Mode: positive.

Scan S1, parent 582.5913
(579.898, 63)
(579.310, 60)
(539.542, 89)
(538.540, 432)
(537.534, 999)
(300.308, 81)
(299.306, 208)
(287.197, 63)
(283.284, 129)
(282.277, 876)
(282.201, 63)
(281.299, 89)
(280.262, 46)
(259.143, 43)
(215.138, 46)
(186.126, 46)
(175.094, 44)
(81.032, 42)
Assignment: Likely N-[2-(hexadecanoylamino)ethyl]octadecanamide, CCCCCCCCCCCCCCCCCC(=O)NCCNC(=O)CCCCCCCCCCCCCCC or a close isomer (C36H72N2O2, [M+NH4]+). Estimated probability 0.71. Retention 10.5 min.
Assigned peaks: 537.534 = C34H69N2O2+; 299.306 = C18H39N2O+; 282.277 = C18H36NO+; 280.262 = C18H34NO+
Candidates for C36H72N2O2 [M+NH4]+, with the chance of each: N-[2-(hexadecanoylamino)ethyl]octadecanamide, CCCCCCCCCCCCCCCCCC(=O)NCCNC(=O)CCCCCCCCCCCCCCC, p=0.71; something else, p=0.29

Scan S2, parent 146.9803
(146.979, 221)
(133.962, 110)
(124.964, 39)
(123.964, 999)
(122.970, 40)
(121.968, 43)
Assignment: Likely inorganic or metal-containing ion. Estimated probability 0.80. Retention 10.2 min.

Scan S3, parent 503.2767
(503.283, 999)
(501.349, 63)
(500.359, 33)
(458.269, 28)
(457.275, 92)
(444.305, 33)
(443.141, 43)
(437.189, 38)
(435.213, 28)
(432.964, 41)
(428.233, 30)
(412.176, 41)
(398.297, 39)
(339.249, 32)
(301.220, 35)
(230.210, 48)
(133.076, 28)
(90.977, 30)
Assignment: Losses from the precursor: C5H8 to 435.213. Small ions: 133.076 C8H9N2+. Retention 10.5 min.

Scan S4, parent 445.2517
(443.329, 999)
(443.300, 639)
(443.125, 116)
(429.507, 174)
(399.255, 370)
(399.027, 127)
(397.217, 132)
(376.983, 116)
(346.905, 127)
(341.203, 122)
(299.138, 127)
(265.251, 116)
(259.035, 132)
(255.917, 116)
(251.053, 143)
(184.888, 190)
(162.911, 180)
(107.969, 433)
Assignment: Best ion formula, uncertain: C28H33N2O3+. A better scan would help confirm this. Retention 10.2 min.

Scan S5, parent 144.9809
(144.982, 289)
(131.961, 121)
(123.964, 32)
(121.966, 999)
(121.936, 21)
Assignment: Likely inorganic or metal-containing ion. Estimated probability 0.80. Retention 10.4 min.

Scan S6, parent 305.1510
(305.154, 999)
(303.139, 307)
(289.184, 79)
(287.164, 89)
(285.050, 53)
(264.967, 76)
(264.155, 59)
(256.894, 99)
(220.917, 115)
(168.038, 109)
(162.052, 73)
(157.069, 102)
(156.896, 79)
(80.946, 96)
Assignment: Best ion formula, uncertain: C16H22ClN4+. A better scan would help confirm this. Retention 10.2 min.

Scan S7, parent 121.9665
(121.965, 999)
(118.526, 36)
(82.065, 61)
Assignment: Likely inorganic or metal-containing ion. A better scan would help confirm this. Estimated probability 0.60. Retention 10.5 min.

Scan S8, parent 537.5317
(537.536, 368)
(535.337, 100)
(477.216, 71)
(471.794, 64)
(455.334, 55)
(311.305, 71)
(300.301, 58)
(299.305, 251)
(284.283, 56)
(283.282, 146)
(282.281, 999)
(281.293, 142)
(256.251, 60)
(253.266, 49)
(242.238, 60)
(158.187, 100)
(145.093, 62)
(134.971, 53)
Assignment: Best ion formula, uncertain: C34H69N2O2+. A better scan would help confirm this. Retention 10.3 min.

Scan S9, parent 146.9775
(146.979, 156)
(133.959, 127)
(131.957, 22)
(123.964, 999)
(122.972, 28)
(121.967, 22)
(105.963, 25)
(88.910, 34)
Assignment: Likely inorganic or metal-containing ion. Estimated probability 0.80. Retention 10.2 min.

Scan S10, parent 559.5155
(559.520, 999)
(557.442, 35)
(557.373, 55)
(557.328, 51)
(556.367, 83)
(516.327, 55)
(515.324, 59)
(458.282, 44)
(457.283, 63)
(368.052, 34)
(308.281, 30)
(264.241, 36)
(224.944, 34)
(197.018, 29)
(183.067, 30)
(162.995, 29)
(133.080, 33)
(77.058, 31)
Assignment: Best ion formula, uncertain: C34H68N2NaO2+. Another ion of the same compound would help confirm this. Retention 10.3 min.

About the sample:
Instrument: maXis
Study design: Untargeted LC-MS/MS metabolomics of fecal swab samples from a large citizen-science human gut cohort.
Sample metadata: run type: blank
Project: AmericanGut3K dataset
Keywords: Fecal
